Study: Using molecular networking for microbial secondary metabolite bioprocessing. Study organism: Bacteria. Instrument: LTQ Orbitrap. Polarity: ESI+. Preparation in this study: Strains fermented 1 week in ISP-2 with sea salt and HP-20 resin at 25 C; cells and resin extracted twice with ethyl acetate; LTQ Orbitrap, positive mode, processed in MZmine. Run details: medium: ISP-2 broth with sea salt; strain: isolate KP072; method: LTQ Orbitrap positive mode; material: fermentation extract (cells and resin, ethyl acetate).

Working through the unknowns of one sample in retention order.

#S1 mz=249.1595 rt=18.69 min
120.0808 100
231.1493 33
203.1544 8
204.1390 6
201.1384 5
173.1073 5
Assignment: Low-mass fragments fit 173.1073 C11H13N2+, 120.0808 C8H10N+. No formula scored well. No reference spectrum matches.

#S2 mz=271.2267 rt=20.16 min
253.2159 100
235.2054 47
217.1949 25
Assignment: No formula scored well. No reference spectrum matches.

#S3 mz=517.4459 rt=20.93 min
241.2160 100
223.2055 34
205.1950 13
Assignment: No formula scored well. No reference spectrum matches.

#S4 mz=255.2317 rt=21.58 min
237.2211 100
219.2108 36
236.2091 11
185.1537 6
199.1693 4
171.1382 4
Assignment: No formula scored well. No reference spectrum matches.

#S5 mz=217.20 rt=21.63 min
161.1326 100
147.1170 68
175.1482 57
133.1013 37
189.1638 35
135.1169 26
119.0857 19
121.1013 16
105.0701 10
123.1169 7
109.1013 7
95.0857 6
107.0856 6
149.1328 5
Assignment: No formula scored well. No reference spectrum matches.

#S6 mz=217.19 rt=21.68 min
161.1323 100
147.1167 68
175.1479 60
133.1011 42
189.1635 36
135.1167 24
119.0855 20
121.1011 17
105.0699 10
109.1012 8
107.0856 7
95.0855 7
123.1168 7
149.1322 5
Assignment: No formula scored well. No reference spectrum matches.

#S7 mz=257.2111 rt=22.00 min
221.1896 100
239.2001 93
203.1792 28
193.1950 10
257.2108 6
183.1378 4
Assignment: No formula scored well. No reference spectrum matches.

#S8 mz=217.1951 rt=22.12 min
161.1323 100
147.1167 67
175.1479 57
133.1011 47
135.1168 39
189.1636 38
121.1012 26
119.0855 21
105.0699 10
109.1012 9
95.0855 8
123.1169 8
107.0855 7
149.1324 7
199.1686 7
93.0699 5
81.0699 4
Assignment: Low-mass fragments fit 161.1323 C12H17+, 149.1324 C11H17+, 147.1167 C11H15+, 135.1168 C10H15+, 133.1011 C10H13+, 123.1169 C9H15+, 121.1012 C9H13+, 119.0855 C9H11+, 109.1012 C8H13+, 107.0855 C8H11+, 105.0699 C8H9+, 95.0855 C7H11+. No formula scored well. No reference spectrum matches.

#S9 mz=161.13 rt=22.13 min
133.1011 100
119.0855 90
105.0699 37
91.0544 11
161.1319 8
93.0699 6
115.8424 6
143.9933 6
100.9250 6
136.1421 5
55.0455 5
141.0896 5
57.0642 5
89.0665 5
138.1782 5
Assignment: No formula scored well. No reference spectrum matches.

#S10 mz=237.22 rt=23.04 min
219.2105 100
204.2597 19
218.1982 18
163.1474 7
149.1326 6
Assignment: Low-mass fragments fit 149.1326 C11H17+. No formula scored well. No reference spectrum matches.

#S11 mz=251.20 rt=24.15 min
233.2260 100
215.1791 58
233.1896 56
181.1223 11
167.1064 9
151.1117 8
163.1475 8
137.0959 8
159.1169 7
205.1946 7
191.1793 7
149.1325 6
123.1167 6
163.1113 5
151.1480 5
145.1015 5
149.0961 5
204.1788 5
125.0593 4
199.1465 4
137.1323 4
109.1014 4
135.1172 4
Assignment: Low-mass fragments fit 163.1475 C12H19+, 163.1113 C11H15O+, 151.1480 C11H19+, 151.1117 C10H15O+, 149.1325 C11H17+, 149.0961 C10H13O+, 137.0959 C9H13O+, 123.1167 C9H15+. No formula scored well. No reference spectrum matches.

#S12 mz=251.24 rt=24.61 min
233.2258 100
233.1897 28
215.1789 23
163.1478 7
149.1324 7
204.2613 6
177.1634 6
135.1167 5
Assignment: No formula scored well. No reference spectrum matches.

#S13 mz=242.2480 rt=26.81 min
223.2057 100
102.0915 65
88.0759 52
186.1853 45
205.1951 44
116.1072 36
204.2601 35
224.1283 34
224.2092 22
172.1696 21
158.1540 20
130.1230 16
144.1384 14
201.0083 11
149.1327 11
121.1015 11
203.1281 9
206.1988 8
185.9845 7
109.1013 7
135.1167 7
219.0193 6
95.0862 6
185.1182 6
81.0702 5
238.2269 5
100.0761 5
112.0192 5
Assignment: Low-mass fragments fit 172.1696 C10H22NO+, 158.1540 C9H20NO+, 144.1384 C8H18NO+, 130.1230 C7H16NO+, 116.1072 C6H14NO+, 102.0915 C5H12NO+, 88.0759 C4H10NO+. No formula scored well. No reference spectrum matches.

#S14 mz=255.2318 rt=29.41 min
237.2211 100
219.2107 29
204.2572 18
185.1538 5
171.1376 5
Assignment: No formula scored well. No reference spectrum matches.

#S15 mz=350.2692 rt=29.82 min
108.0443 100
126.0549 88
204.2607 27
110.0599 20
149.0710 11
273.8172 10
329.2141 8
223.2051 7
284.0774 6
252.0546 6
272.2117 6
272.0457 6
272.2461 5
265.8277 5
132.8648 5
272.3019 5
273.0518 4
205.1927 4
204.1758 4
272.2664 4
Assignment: Low-mass fragments fit 126.0549 C6H8NO2+, 110.0599 C6H8NO+, 108.0443 C6H6NO+. No formula scored well. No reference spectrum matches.
